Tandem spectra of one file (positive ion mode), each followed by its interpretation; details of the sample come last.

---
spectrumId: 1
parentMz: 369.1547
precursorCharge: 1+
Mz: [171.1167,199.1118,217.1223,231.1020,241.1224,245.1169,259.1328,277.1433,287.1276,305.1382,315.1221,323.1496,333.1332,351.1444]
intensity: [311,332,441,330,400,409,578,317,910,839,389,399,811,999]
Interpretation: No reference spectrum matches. No formula scored well. Low-mass fragments fit 171.1167 C13H15+. Elutes at 4.7 min.

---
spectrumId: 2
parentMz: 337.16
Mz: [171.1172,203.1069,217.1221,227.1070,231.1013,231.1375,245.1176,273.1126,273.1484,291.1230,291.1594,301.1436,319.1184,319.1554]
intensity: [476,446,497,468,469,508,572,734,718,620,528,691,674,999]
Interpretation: Likely calcium adduct ion: CaC13H31NO4S+. Elutes at 4.8 min.

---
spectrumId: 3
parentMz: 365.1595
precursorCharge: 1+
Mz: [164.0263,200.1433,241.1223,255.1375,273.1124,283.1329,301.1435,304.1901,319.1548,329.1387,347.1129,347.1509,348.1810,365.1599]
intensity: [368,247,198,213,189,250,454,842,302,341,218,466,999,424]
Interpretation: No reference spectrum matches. No formula scored well. Elutes at 4.8 min.

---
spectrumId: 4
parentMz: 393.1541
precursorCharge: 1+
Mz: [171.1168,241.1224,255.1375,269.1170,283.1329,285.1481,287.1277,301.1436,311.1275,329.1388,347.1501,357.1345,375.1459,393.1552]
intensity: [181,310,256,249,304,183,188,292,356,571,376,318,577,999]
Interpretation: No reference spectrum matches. No formula scored well. Low-mass fragments fit 171.1168 C13H15+. Elutes at 4.8 min.

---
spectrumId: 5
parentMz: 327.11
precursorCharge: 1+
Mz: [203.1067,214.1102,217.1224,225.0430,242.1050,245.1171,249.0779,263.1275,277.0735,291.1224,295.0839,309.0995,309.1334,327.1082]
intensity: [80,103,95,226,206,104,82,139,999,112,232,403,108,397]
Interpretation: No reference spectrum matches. No formula scored well. Elutes at 4.8 min.

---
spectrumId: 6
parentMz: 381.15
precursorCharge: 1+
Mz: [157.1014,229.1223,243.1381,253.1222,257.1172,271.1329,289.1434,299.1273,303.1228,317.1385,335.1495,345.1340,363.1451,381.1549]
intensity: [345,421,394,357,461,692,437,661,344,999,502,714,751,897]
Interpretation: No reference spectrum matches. No formula scored well. Elutes at 4.8 min.

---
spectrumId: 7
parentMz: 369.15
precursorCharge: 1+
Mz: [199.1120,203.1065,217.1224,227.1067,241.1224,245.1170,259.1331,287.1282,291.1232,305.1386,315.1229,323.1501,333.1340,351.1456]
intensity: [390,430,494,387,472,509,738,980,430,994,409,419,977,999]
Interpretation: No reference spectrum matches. No formula scored well. Elutes at 4.8 min.

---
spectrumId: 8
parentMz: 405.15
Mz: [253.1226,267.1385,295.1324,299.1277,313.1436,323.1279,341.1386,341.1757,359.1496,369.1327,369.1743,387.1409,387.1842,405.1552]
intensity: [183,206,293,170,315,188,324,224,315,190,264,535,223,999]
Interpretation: Likely metal adduct ion. Elutes at 4.9 min.

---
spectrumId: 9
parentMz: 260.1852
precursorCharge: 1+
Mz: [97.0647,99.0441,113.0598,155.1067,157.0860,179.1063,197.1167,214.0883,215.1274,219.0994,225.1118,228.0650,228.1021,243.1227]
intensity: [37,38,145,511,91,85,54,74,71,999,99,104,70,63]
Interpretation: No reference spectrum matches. No formula scored well. Low-mass fragments fit 155.1067 C9H15O2+, 113.0598 C6H9O2+. Elutes at 4.9 min.

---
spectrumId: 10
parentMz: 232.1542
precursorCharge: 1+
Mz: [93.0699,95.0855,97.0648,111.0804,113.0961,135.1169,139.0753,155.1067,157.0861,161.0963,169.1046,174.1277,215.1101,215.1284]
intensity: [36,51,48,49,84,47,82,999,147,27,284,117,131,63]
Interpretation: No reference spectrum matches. No formula scored well. Low-mass fragments fit 155.1067 C9H15O2+, 113.0961 C7H13O+, 95.0855 C7H11+. Elutes at 4.9 min.

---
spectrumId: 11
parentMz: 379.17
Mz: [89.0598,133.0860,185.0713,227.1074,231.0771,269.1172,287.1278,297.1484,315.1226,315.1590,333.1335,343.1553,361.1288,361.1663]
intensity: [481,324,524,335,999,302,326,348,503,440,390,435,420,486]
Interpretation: Likely calcium adduct ion: CaC15H33NO5S+. Elutes at 4.9 min.

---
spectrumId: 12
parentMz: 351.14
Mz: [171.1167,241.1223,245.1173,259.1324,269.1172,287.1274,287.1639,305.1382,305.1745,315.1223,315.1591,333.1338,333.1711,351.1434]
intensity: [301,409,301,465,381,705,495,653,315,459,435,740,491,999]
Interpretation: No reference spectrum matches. No formula scored well. Low-mass fragments fit 171.1167 C13H15+. Elutes at 5.0 min.

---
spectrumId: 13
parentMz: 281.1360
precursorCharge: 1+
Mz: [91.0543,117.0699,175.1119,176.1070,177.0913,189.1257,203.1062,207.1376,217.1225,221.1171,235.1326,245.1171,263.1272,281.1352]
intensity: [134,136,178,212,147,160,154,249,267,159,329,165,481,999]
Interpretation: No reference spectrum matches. No formula scored well. Low-mass fragments fit 117.0699 C9H9+, 91.0543 C7H7+. Elutes at 5.0 min.

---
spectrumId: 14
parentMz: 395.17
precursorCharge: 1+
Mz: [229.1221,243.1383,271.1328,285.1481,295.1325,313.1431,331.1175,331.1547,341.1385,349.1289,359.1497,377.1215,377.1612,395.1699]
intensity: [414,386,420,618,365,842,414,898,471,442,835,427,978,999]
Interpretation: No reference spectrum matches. No formula scored well. Elutes at 5.0 min.

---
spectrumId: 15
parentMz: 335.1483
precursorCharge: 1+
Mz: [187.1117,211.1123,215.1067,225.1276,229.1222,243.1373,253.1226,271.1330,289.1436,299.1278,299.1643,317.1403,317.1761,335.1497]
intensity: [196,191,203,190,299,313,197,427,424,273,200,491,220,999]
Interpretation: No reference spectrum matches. No formula scored well. Elutes at 5.0 min.

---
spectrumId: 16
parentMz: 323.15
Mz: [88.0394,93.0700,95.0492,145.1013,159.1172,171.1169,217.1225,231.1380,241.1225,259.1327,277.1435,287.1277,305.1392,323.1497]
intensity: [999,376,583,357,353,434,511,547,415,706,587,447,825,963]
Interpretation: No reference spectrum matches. No formula scored well. Low-mass fragments fit 171.1169 C13H15+, 159.1172 C12H15+, 95.0492 C6H7O+, 93.0700 C7H9+, 88.0394 C3H6NO2+. Elutes at 5.0 min.

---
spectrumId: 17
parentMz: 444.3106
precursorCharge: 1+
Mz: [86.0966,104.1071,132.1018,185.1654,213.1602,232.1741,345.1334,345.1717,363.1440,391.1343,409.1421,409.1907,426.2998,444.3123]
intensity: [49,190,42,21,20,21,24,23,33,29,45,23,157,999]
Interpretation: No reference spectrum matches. No formula scored well. Low-mass fragments fit 132.1018 C6H14NO2+, 104.1071 C5H14NO+, 86.0966 C5H12N+. Elutes at 5.1 min.

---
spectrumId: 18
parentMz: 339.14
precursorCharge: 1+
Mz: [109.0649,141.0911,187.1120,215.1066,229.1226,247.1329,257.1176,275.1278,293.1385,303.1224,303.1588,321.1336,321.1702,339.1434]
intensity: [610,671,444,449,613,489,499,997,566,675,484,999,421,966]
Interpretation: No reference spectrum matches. No formula scored well. Low-mass fragments fit 141.0911 C8H13O2+, 109.0649 C7H9O+. Elutes at 5.1 min.

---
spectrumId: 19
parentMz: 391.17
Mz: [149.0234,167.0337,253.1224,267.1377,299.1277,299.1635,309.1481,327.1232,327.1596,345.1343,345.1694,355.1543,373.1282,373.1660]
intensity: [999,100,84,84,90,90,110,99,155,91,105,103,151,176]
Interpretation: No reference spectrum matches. No formula scored well. Elutes at 5.1 min.

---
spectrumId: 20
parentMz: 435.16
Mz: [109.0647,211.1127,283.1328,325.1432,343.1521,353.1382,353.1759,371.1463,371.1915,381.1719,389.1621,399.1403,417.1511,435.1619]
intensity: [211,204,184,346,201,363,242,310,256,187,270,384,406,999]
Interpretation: Likely calcium adduct ion: CaC17H33NO7S+. Elutes at 5.1 min.

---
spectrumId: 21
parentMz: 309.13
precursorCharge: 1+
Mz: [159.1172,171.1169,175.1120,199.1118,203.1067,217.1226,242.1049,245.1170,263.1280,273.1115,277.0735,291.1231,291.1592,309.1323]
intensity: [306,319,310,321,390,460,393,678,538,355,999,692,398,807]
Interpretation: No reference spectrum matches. No formula scored well. Low-mass fragments fit 171.1169 C13H15+, 159.1172 C12H15+. Elutes at 5.1 min.

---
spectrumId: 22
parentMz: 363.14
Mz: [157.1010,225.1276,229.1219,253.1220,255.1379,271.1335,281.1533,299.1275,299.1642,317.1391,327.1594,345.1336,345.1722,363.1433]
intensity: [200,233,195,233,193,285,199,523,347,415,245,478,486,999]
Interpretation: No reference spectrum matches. No formula scored well. Elutes at 5.1 min.

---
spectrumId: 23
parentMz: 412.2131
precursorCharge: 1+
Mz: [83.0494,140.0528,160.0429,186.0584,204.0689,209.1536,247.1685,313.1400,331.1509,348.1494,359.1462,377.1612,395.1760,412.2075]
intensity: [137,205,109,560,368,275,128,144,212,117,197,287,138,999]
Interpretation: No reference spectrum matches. No formula scored well. Low-mass fragments fit 83.0494 C5H7O+. Elutes at 5.2 min.

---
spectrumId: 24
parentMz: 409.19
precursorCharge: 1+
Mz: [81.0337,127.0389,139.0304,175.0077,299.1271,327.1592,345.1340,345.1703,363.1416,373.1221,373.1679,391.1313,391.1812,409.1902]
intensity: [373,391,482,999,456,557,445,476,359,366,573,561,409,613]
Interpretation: Likely calcium adduct ion: CaC17H36NO5Cl+. Elutes at 5.2 min.

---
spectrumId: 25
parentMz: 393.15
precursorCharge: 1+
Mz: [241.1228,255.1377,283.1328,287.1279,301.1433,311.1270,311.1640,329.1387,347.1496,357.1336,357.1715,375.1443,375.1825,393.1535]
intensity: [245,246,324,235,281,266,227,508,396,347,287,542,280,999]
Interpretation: Likely calcium adduct ion: CaC15H31NO6S+. Elutes at 5.2 min.

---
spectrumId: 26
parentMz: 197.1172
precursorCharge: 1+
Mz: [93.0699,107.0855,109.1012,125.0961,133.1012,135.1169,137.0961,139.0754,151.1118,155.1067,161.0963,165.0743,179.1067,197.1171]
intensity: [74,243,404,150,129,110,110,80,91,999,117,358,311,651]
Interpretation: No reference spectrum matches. No formula scored well. Low-mass fragments fit 155.1067 C9H15O2+, 151.1118 C10H15O+, 137.0961 C9H13O+, 135.1169 C10H15+, 125.0961 C8H13O+, 109.1012 C8H13+, 107.0855 C8H11+, 93.0699 C7H9+. Elutes at 5.3 min.

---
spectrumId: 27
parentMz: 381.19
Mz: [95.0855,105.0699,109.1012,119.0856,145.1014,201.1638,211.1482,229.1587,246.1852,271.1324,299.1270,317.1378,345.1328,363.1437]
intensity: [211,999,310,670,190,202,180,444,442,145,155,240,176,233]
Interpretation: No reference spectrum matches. No formula scored well. Low-mass fragments fit 119.0856 C9H11+, 109.1012 C8H13+, 105.0699 C8H9+, 95.0855 C7H11+. Elutes at 5.3 min.

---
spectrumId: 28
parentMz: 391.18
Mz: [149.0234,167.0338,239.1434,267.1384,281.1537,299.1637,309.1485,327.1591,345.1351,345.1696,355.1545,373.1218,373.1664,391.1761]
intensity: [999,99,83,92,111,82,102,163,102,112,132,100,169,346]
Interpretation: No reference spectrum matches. No formula scored well. Elutes at 5.3 min.

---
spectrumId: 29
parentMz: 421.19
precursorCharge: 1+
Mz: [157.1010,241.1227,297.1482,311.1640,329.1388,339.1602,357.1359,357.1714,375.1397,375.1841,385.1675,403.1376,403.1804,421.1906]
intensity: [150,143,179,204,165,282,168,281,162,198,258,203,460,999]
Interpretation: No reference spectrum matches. No formula scored well. Elutes at 5.3 min.

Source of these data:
Source given for the study: environmental samples
MS platform: Q Exactive
Study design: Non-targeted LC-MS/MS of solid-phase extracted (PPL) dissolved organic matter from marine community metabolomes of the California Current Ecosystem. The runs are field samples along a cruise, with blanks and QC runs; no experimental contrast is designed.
Sample metadata: latitude and longitude as deposited: 34.85 N, 121.41 W; material: seawater dissolved organic matter; extract: PPL solid-phase extraction, methanol elution; method: C18 reverse phase, positive ESI, Q Exactive
Dataset: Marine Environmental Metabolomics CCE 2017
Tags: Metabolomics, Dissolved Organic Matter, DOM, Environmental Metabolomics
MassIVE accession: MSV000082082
